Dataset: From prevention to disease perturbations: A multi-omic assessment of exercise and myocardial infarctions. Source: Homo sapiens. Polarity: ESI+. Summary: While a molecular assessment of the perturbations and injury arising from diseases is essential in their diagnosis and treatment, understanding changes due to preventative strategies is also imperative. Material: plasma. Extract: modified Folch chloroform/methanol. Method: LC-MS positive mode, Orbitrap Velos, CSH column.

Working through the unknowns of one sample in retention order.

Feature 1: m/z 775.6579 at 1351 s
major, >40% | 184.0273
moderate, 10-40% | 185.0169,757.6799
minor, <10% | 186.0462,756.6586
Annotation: Best ion formula, uncertain: C44H90N2O6P+. What was isolated is the M+2 isotope of that ion.

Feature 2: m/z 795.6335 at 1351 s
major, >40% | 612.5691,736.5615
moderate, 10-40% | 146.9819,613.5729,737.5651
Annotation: Likely formula C44H89N2O6P ([M+Na]+, ion C44H89N2NaO6P+). Likely class: Sphingolipids. (p = 0.78).
Assigned peaks: m/z 146.9819 C2H5NaO4P+ | m/z 736.5615 C41H80NNaO6P+ (C3H9N lost)

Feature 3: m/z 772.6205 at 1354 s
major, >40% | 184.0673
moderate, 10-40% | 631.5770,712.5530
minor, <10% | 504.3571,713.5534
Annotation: Best ion formula, uncertain: C44H87NO7P+. Much of the strong signal is not assigned to this ion.

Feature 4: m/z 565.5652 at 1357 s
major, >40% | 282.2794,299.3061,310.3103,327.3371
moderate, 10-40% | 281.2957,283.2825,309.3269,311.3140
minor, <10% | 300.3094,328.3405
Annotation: [M+H]+ of C36H72N2O2; probably N-[2-(hexadecanoylamino)ethyl]octadecanamide, CCCCCCCCCCCCCCCCCC(=O)NCCNC(=O)CCCCCCCCCCCCCCC or a near isomer. (p = 0.73).
Possible structures for C36H72N2O2 [M+H]+ (probability): 73% N-[2-(hexadecanoylamino)ethyl]octadecanamide, CCCCCCCCCCCCCCCCCC(=O)NCCNC(=O)CCCCCCCCCCCCCCC | 27% none of these
Assigned peaks: m/z 281.2957 C18H37N2+ | m/z 282.2794 C18H36NO+ | m/z 299.3061 C18H39N2O+ | m/z 309.3269 C20H41N2+ | m/z 310.3103 C20H40NO+ | m/z 327.3371 C20H43N2O+

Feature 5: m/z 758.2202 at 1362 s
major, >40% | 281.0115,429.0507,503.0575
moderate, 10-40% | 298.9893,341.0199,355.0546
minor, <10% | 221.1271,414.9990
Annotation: Reads as siloxane background ion. This scan alone may not settle the call. (p = 0.93)

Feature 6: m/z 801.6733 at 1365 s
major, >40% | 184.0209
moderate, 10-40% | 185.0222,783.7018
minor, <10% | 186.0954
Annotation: Best ion formula, uncertain: C46H92N2O6P+. What was isolated is the M+2 isotope of that ion.

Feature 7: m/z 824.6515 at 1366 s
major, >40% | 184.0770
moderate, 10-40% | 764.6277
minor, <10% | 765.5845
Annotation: Best ion formula, uncertain: C48H91NO7P+.

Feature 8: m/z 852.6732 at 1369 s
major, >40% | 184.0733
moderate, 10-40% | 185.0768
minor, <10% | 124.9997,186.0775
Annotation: Probably PC O-42:5, C50H92NO7P, as [M+H]+. What was isolated is the M+2 isotope of that ion. (p = 0.89)

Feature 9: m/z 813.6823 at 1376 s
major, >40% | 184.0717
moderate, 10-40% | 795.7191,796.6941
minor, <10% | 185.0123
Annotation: Best ion formula, uncertain: C47H94N2O6P+.

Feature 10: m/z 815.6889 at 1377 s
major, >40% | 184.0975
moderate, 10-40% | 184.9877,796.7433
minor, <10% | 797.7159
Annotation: Probably SM 42:2;O2, C47H93N2O6P, as [M+H]+. What was isolated is the M+2 isotope of that ion. (p = 0.81)

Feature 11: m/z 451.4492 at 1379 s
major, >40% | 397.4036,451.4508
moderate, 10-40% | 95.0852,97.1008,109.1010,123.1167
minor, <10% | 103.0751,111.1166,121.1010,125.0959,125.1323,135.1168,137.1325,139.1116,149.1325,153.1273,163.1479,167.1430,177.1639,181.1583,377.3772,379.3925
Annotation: Best ion formula, uncertain: C30H59O2+. Another ion of the same compound would help confirm this. (p = 0.69).
Assigned peaks: m/z 95.0852 C7H11+ | m/z 97.1008 C7H13+ | m/z 103.0751 C5H11O2+ | m/z 109.1010 C8H13+ | m/z 111.1166 C8H15+ | m/z 121.1010 C9H13+ | m/z 123.1167 C9H15+ | m/z 125.0959 C8H13O+ | m/z 125.1323 C9H17+ | m/z 135.1168 C10H15+ | m/z 137.1325 C10H17+ | m/z 139.1116 C9H15O+ | m/z 149.1325 C11H17+ | m/z 153.1273 C10H17O+ | m/z 163.1479 C12H19+ | m/z 167.1430 C11H19O+ | m/z 177.1639 C13H21+ | m/z 181.1583 C12H21O+ | m/z 377.3772 C26H49O+ (C4H10O lost) | m/z 379.3925 C26H51O+ (C4H8O lost) | m/z 397.4036 C26H53O2+ (C4H6 lost) | m/z 451.4508 C30H59O2+ (precursor)

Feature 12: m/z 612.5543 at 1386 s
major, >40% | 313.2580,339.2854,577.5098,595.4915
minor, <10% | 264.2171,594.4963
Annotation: The ion is C37H74NO5+.

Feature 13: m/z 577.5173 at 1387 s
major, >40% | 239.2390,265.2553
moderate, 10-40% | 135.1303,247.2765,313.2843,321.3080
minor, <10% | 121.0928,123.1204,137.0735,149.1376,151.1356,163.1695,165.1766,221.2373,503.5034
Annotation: Best ion formula, uncertain: C37H69O4+.

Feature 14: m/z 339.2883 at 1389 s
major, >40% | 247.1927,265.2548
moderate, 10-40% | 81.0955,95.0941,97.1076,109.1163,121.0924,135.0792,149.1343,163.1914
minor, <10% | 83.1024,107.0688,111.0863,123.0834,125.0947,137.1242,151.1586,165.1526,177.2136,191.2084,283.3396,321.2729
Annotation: Best ion formula, uncertain: C21H39O3+. May be an in-source fragment. Much of the strong signal is not assigned to this ion.

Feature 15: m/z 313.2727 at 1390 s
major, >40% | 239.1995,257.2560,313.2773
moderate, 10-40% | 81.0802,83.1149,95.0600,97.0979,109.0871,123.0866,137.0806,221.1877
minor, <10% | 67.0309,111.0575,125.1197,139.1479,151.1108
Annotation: Best ion formula, uncertain: C19H37O3+. Much of the strong signal is not assigned to this ion.

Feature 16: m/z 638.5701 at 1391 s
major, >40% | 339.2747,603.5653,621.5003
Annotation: Best ion formula, uncertain: C39H76NO5+. This scan alone may not settle the call. Much of the strong signal is not assigned to this ion.

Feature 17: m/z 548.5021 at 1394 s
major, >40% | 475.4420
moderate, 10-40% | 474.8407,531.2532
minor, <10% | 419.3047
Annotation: The ion is C35H66NO3+. This scan alone may not settle the call.

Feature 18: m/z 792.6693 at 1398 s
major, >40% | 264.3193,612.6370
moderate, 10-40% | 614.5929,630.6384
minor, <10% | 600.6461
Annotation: The ion is C48H90NO7+. This scan alone may not settle the call.

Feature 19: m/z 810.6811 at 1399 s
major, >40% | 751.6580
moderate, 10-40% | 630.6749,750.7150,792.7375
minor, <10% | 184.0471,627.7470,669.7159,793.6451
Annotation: The ion is C48H92NO8+. This scan alone may not settle the call. Much of the strong signal is not assigned to this ion.

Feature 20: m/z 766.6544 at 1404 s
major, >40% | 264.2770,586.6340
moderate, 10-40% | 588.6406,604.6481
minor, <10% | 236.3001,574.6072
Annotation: The ion is C46H88NO7+. This scan alone may not settle the call.

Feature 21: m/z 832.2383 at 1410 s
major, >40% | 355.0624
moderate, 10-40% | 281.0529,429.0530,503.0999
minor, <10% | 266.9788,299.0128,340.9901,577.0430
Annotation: Reads as siloxane background ion. This scan alone may not settle the call. (p = 0.93)

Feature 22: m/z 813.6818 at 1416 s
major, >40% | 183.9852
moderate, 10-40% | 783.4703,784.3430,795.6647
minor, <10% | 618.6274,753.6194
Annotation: Best ion formula, uncertain: C47H94N2O6P+. This scan alone may not settle the call. Much of the strong signal is not assigned to this ion.
